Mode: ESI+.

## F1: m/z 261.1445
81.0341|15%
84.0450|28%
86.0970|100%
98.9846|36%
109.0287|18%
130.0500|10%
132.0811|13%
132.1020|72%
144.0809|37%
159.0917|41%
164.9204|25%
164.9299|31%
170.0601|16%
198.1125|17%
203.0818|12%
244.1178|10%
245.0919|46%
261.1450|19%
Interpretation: C11H21N2O5+; most likely C11H20N2O5 as [M+H]+. No structure assigned. Likely class: Carboxylic acids and derivatives. Elutes at 70 s.
Candidates for C11H20N2O5 [M+H]+, with the chance of each: gamma-Glutamylleucine, CC(C)CC(NC(=O)CCC(N)C(=O)O)C(=O)O, p=0.06 | gamma-Glu-Ile, CCC(C)C(NC(=O)CCC(N)C(=O)O)C(=O)O, p=0.05 | other, p=0.89
Peak assignments: 81.0341: C5H5O+ | 84.0450: C4H6NO+ | 86.0970: C5H12N+ | 109.0287: C6H5O2+ | 130.0500: C5H8NO3+ | 132.0811: C9H10N+ | 132.1020: C6H14NO2+ | 144.0809: C10H10N+ | 159.0917: C10H11N2+ | 198.1125: C10H16NO3+ | 244.1178: C11H18NO5+ | 261.1450: C11H21N2O5+ precursor

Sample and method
Study organism: Homo sapiens
Instrument: Q Exactive
Study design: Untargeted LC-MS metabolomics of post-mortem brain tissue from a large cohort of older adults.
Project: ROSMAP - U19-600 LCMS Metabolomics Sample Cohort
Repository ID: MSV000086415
